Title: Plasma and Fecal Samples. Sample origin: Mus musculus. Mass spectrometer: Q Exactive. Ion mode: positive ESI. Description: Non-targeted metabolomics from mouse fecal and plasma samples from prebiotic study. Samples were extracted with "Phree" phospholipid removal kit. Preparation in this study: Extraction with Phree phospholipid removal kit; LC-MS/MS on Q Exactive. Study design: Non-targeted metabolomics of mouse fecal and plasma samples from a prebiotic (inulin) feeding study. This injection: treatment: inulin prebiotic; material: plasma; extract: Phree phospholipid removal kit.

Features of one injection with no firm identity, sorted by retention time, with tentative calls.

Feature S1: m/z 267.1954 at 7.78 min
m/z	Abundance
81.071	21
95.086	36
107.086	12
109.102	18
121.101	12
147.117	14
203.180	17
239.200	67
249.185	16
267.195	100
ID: Composition C16H27O3+; not identified further. Estimated probability 0.99.
Peak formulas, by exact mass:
81.071: C6H9+ (C10H18O3 lost)
95.086: C7H11+ (C9H16O3 lost)
107.086: C8H11+ (C8H16O3 lost)
109.102: C8H13+ (C8H14O3 lost)
121.101: C9H13+ (C7H14O3 lost)
147.117: C11H15+ (C5H12O3 lost)
203.180: C15H23+ (CH2O2 + H2O lost)
249.185: C16H25O2+ (H2O lost)
267.195: precursor

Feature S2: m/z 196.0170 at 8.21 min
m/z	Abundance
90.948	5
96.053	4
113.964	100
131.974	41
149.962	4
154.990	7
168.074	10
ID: Probably not a sample metabolite as such: iron adduct ion, FeC6H10N3O+. Estimated probability 0.83.

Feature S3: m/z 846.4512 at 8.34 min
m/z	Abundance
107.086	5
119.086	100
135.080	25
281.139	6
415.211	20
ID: No confident formula. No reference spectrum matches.

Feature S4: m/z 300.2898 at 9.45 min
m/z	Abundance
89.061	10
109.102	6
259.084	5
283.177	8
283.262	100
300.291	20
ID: Composition C18H38NO2+; not identified further. This scan alone may not settle the call.

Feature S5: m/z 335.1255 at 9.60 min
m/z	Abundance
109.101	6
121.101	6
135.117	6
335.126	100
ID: Ion formula probably C19H20NaO4+. Estimated probability 0.64.
Peak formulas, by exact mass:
109.101: C8H13+
121.101: C9H13+
135.117: C10H15+
335.126: precursor
Possible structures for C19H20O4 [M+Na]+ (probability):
O=C1CC(O)CCCCc2ccc(cc2)Oc2cc1ccc2O 0.12
11-O-Methylcorniculatolide A, COc1ccc2cc1Oc1ccc(cc1)CCCOC(=O)CC2 0.05
something else 0.83

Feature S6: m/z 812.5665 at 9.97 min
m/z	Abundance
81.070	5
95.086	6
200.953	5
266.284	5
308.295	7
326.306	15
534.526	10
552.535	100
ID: A weak lead: PI-Cer 35:0;O3, C41H82NO12P, [M+H]+. Estimated probability 0.67.
Peak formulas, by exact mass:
81.070: C6H9+
95.086: C7H11+
266.284: C18H36N+
308.295: C20H38NO+
326.306: C20H40NO2+
534.526: C35H68NO2+
552.535: C35H70NO3+

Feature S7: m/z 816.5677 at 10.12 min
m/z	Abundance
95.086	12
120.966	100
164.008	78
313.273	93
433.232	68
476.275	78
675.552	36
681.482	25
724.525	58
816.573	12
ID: Losses from the precursor: C2H8NO4P to 675.552. No confident formula. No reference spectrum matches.

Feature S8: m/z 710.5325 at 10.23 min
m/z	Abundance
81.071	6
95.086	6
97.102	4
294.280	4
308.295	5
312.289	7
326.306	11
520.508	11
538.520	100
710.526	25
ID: Candidate ion formulas, none certain: C37H77NO9P+ (86% of fragment height). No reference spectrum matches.

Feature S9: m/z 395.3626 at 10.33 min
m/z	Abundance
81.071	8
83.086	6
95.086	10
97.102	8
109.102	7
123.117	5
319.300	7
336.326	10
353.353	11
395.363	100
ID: Ion formula probably C24H47N2O2+. Estimated probability 0.78.
Peak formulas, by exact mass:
81.071: C6H9+
83.086: C6H11+
95.086: C7H11+
97.102: C7H13+
109.102: C8H13+
123.117: C9H15+
319.300: C22H39O+ (C2H8N2O lost)
336.326: C22H42NO+ (C2H5NO lost)
353.353: C22H45N2O+ (C2H2O lost)
395.363: precursor

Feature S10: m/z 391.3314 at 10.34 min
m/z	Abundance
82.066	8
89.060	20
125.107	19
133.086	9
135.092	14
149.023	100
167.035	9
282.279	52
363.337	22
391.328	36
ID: Losses from the precursor: CO to 363.337. No confident formula. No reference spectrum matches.

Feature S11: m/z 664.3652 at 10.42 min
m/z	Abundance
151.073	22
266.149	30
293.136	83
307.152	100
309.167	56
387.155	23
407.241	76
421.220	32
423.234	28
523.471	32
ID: No confident formula. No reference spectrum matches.

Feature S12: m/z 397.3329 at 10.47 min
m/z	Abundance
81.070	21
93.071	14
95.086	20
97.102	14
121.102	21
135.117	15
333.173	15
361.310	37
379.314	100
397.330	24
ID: No confident formula. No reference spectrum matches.

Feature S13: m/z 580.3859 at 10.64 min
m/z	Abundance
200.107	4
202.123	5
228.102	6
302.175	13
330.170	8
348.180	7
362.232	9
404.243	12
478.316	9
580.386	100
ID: No confident formula. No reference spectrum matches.

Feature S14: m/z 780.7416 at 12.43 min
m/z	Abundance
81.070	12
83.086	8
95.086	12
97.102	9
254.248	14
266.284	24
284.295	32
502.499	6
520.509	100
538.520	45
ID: Tentatively CCCCCCCCCCCCCCCC(O)C(CO)NC(=O)CC(CCCCCCCCCCCCC)OC(=O)CCCCCCCCCCCCCC or a related isomer (C49H97NO5, [M+H]+). Class: Fatty Acyls. Estimated probability 0.52.
Peak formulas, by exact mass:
81.070: C6H9+
83.086: C6H11+
95.086: C7H11+
97.102: C7H13+
254.248: C16H32NO+
266.284: C18H36N+
284.295: C18H38NO+
520.509: C34H66NO2+
538.520: C34H68NO3+
Possible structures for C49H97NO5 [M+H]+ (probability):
CCCCCCCCCCCCCCCC(O)C(CO)NC(=O)CC(CCCCCCCCCCCCC)OC(=O)CCCCCCCCCCCCCC 0.39
CCCCCCCCCCCCCCCC(O)C(CO)NC(=O)CCCCCCCCCCCCCCCOC(=O)CCCCCCCCCCCCCC 0.05
something else 0.56

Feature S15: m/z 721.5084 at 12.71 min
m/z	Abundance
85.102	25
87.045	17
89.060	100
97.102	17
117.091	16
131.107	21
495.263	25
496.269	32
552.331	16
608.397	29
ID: Ion formula probably C44H70N2O4P+. This ion alone may not settle the call.

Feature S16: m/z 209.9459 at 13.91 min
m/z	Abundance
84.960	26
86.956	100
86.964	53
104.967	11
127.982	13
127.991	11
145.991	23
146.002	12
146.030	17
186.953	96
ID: Likely inorganic or metal-containing ion. Estimated probability 0.80.
